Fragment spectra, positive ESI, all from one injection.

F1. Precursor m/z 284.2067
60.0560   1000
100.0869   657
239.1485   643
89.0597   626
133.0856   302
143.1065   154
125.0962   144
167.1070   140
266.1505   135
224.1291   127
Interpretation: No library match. Formula: undetermined. Neutral losses: C2H7N to 239.1485. Fragments with one fitting formula: 100.0869 C4H10N3+. tR 65 s.

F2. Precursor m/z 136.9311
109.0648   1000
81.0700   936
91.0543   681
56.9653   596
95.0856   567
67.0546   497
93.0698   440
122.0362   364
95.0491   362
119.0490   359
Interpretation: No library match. Formula: undetermined. Neutral losses: HPO3 to 56.9653. tR 66 s.

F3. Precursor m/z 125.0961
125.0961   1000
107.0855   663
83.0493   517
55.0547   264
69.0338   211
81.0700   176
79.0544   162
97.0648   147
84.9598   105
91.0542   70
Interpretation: Ion C8H13O+, likely [M+H]+ of C8H12O; structure open. tR 66 s.
Chance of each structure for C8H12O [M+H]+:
  0.05 3,6-dimethylcyclohex-3-en-1-one, CC1=CCC(C)C(=O)C1
  0.04 4,5-dimethylcyclohex-3-en-1-one, CC1=CCC(=O)CC1C
  0.03 3,5-Dimethyl-2-cyclohexen-1-one, CC1=CC(=O)CC(C)C1
  0.88 other
Assigned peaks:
  m/z 55.0547 C4H7+
  m/z 69.0338 C4H5O+
  m/z 79.0544 C6H7+
  m/z 81.0700 C6H9+
  m/z 83.0493 C5H7O+
  m/z 91.0542 C7H7+
  m/z 97.0648 C6H9O+
  m/z 107.0855 C8H11+
  m/z 125.0961 C8H13O+ precursor

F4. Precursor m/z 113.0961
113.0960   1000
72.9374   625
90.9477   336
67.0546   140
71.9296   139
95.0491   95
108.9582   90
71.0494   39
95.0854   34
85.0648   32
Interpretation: Ion formula probably C7H13O+. tR 67 s.

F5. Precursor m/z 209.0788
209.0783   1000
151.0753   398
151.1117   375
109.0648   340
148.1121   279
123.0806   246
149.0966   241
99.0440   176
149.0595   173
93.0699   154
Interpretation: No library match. Formula: undetermined. Fragments with one fitting formula: 123.0806 C8H11O+, 109.0648 C7H9O+, 99.0440 C5H7O2+, 93.0699 C7H9+. tR 67 s.

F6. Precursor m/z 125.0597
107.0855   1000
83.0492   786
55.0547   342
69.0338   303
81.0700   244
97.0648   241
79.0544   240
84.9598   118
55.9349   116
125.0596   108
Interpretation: Ion C7H9O2+, likely [M+H]+ of C7H8O2; structure open. tR 68 s.
Assigned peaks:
  m/z 55.0547 C4H7+
  m/z 69.0338 C4H5O+
  m/z 79.0544 C6H7+
  m/z 81.0700 C6H9+
  m/z 83.0492 C5H7O+
  m/z 97.0648 C6H9O+
  m/z 125.0596 C7H9O2+ precursor

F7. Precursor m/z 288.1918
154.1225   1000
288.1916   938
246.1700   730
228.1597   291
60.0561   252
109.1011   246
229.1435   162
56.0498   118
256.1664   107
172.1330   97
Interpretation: Ion formula probably C13H26N3O4+. tR 70 s.
Assigned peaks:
  m/z 56.0498 C3H6N+
  m/z 109.1011 C8H13+
  m/z 154.1225 C9H16NO+
  m/z 172.1330 C9H18NO2+
  m/z 228.1597 C12H22NO3+
  m/z 229.1435 C12H21O4+
  m/z 246.1700 C12H24NO4+
  m/z 256.1664 C12H22N3O3+
  m/z 288.1916 C13H26N3O4+ precursor

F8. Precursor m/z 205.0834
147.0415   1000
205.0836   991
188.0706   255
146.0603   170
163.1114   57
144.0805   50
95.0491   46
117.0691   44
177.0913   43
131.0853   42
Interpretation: Ion formula probably C10H14NaO3+. This scan alone may not settle the call. tR 73 s.
Assigned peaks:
  m/z 95.0491 C6H7O+
  m/z 117.0691 C9H9+
  m/z 131.0853 C10H11+
  m/z 147.0415 C7H8NaO2+
  m/z 205.0836 C10H14NaO3+ precursor

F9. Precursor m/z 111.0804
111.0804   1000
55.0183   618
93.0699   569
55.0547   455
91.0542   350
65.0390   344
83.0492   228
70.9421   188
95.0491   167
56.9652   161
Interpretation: Ion C7H11O+, likely [M+H]+ of C7H10O; structure open. tR 74 s.
Assigned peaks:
  m/z 55.0183 C3H3O+
  m/z 55.0547 C4H7+
  m/z 65.0390 C5H5+
  m/z 83.0492 C5H7O+
  m/z 93.0699 C7H9+
  m/z 95.0491 C6H7O+
  m/z 111.0804 C7H11O+ precursor

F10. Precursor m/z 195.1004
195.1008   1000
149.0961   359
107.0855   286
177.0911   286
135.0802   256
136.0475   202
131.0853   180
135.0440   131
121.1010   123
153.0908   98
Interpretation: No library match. Formula: undetermined. Neutral losses: C2H2O to 153.0908, CH2O2 to 149.0961, C2H4O2 to 135.0802, CH2O2 + H2O to 131.0853. Fragments with one fitting formula: 149.0961 C10H13O+, 135.0802 C9H11O+, 131.0853 C10H11+, 107.0855 C8H11+. tR 76 s.

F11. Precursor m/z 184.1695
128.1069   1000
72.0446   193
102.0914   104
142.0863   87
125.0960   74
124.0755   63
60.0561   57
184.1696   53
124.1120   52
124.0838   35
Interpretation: Ion C11H22NO+, likely [M+H]+ of C11H21NO; structure open. tR 77 s.
Assigned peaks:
  m/z 72.0446 C3H6NO+
  m/z 102.0914 C5H12NO+
  m/z 124.1120 C8H14N+
  m/z 125.0960 C8H13O+
  m/z 128.1069 C7H14NO+
  m/z 184.1696 C11H22NO+ precursor

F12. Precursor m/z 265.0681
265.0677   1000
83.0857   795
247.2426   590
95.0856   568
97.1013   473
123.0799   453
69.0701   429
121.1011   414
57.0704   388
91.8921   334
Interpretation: Ion formula probably C11H14NaO6+. This ion alone may not settle the call. tR 78 s.
Assigned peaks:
  m/z 57.0704 C4H9+
  m/z 69.0701 C5H9+
  m/z 83.0857 C6H11+
  m/z 95.0856 C7H11+
  m/z 97.1013 C7H13+
  m/z 123.0799 C8H11O+
  m/z 265.0677 C11H14NaO6+ precursor

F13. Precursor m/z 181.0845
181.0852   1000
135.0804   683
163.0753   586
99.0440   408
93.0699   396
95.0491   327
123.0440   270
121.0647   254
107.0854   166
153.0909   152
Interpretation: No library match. Formula: undetermined. Fragments with one fitting formula: 153.0909 C9H13O2+, 135.0804 C9H11O+, 123.0440 C7H7O2+, 121.0647 C8H9O+, 107.0854 C8H11+, 99.0440 C5H7O2+, 95.0491 C6H7O+, 93.0699 C7H9+. tR 80 s.

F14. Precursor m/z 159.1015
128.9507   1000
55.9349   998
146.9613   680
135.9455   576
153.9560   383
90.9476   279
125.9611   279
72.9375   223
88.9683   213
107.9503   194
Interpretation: Reads as inorganic or metal-containing ion. tR 81 s.

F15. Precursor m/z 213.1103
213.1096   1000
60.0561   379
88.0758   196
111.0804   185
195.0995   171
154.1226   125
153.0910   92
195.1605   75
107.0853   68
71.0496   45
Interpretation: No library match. Formula: undetermined. Neutral losses: H2O to 195.0995. Fragments with one fitting formula: 153.0910 C9H13O2+, 111.0804 C7H11O+, 107.0853 C8H11+, 88.0758 C4H10NO+, 71.0496 C4H7O+. tR 82 s.

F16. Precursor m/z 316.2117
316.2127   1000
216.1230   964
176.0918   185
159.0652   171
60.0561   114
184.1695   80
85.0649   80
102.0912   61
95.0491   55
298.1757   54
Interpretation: Tentatively COC(=O)CCC(=O)OCCN1C(C)(C)CC(O)CC1(C)C (C16H29NO5, [M+H]+). tR 82 s.
Chance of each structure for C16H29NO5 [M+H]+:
  0.64 COC(=O)CCC(=O)OCCN1C(C)(C)CC(O)CC1(C)C
  0.06 C=C(CC(=O)OC)OOCCN1C(C)(C)CC(O)CC1(C)C
  0.03 COC(=O)CCC(=O)OCCN1C(C)(C)CCC(O)C1(C)C
  0.27 other
Assigned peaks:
  m/z 85.0649 C5H9O+
  m/z 95.0491 C6H7O+
  m/z 102.0912 C5H12NO+
  m/z 159.0652 C7H11O4+
  m/z 176.0918 C7H14NO4+
  m/z 184.1695 C11H22NO+
  m/z 216.1230 C10H18NO4+
  m/z 316.2127 C16H30NO5+ precursor

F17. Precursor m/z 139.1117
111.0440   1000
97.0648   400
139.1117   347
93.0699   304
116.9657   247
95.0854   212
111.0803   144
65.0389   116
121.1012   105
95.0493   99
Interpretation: The ion is C9H15O+. tR 83 s.
Assigned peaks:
  m/z 65.0389 C5H5+
  m/z 93.0699 C7H9+
  m/z 95.0493 C6H7O+
  m/z 95.0854 C7H11+
  m/z 97.0648 C6H9O+
  m/z 111.0803 C7H11O+
  m/z 139.1117 C9H15O+ precursor

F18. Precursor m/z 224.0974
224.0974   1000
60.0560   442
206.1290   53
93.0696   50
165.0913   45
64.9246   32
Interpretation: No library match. Formula: undetermined. tR 85 s.

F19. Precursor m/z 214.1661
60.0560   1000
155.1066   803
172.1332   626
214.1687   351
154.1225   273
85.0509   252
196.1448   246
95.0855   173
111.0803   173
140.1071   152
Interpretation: Ion formula probably C9H20N5O+. tR 87 s.

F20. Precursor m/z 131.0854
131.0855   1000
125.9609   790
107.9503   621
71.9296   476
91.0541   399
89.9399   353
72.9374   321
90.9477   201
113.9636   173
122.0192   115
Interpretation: The ion is C10H11+. Possibly formed in the source. Much of the strong signal is not assigned to this ion. tR 89 s.

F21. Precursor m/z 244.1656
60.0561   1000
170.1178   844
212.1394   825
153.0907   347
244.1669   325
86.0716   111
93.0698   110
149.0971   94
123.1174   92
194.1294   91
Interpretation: Ion formula probably C11H22N3O3+. tR 90 s.
Assigned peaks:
  m/z 86.0716 C3H8N3+
  m/z 93.0698 C7H9+
  m/z 123.1174 C9H15+
  m/z 153.0907 C9H13O2+
  m/z 170.1178 C9H16NO2+
  m/z 194.1294 C10H16N3O+
  m/z 212.1394 C10H18N3O2+
  m/z 244.1669 C11H22N3O3+ precursor

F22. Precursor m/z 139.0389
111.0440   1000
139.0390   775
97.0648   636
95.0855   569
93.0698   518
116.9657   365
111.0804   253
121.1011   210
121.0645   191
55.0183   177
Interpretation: The ion is C7H7O3+. tR 91 s.

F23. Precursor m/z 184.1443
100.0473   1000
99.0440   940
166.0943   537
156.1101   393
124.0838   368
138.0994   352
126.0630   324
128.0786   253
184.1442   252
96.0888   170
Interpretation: The ion is C9H18N3O+. This scan alone may not settle the call. Much of the strong signal is not assigned to this ion. tR 93 s.

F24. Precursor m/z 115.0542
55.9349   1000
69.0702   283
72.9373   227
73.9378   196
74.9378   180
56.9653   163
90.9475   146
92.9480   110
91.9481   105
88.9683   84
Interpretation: Reads as inorganic or metal-containing ion. tR 96 s.

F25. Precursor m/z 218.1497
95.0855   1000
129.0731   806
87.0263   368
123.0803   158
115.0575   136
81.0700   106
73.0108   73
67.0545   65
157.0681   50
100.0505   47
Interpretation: Ion formula probably C9H20N3O3+. tR 98 s.

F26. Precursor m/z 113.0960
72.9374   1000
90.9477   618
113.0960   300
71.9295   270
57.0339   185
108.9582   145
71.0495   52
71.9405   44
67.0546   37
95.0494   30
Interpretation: Ion formula probably C7H13O+. Much of the strong signal is not assigned to this ion. tR 99 s.

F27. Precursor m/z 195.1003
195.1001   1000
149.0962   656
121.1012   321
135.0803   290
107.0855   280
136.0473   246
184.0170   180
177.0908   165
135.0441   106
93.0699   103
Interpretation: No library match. Formula: undetermined. Neutral losses: H2O to 177.0908, C2H4O2 to 135.0803. Fragments with one fitting formula: 149.0962 C10H13O+, 135.0803 C9H11O+, 107.0855 C8H11+, 93.0699 C7H9+. tR 99 s.

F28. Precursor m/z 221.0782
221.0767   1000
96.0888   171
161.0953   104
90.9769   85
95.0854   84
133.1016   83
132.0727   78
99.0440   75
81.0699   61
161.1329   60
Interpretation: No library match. Formula: undetermined. Fragments with one fitting formula: 99.0440 C5H7O2+, 95.0854 C7H11+, 81.0699 C6H9+. tR 102 s.

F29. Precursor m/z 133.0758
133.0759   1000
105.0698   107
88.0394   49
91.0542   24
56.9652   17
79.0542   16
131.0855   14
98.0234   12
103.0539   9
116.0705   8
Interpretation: The ion is C8H9N2+. tR 104 s.

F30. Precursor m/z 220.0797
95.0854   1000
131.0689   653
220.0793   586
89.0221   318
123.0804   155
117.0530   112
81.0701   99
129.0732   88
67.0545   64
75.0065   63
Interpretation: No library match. Formula: undetermined. Fragments with one fitting formula: 95.0854 C7H11+, 81.0701 C6H9+, 67.0545 C5H7+. tR 105 s.

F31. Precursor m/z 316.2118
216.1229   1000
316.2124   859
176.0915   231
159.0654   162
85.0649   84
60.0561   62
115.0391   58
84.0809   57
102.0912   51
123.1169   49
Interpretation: Tentatively COC(=O)CCC(=O)OCCN1C(C)(C)CC(O)CC1(C)C (C16H29NO5, [M+H]+). tR 105 s.
Chance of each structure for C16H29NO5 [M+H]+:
  0.64 COC(=O)CCC(=O)OCCN1C(C)(C)CC(O)CC1(C)C
  0.06 C=C(CC(=O)OC)OOCCN1C(C)(C)CC(O)CC1(C)C
  0.03 COC(=O)CCC(=O)OCCN1C(C)(C)CCC(O)C1(C)C
  0.27 other
Assigned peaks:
  m/z 84.0809 C5H10N+
  m/z 85.0649 C5H9O+
  m/z 102.0912 C5H12NO+
  m/z 115.0391 C5H7O3+
  m/z 123.1169 C9H15+
  m/z 159.0654 C7H11O4+
  m/z 176.0915 C7H14NO4+
  m/z 216.1229 C10H18NO4+
  m/z 316.2124 C16H30NO5+ precursor

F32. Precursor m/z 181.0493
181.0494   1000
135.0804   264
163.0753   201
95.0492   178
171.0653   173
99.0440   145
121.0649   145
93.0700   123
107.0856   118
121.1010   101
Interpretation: The ion is C9H9O4+. tR 106 s.

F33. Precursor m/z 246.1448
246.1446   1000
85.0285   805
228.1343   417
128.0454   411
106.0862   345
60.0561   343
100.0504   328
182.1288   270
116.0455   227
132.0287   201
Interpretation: Ion C10H20N3O4+, likely [M+H]+ of C10H19N3O4; structure open. tR 108 s.
Assigned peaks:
  m/z 85.0285 C4H5O2+
  m/z 100.0504 C3H6N3O+
  m/z 106.0862 C4H12NO2+
  m/z 116.0455 C3H6N3O2+
  m/z 128.0454 C4H6N3O2+
  m/z 132.0287 C4H6NO4+
  m/z 182.1288 C9H16N3O+
  m/z 228.1343 C10H18N3O3+
  m/z 246.1446 C10H20N3O4+ precursor

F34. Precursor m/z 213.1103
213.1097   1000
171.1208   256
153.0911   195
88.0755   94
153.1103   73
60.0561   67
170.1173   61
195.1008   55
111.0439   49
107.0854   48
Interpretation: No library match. Formula: undetermined. Neutral losses: H2O to 195.1008. Fragments with one fitting formula: 153.0911 C9H13O2+, 111.0439 C6H7O2+, 107.0854 C8H11+, 88.0755 C4H10NO+. tR 108 s.

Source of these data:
Source given for the study: environmental samples
MS platform: Q Exactive
Preparation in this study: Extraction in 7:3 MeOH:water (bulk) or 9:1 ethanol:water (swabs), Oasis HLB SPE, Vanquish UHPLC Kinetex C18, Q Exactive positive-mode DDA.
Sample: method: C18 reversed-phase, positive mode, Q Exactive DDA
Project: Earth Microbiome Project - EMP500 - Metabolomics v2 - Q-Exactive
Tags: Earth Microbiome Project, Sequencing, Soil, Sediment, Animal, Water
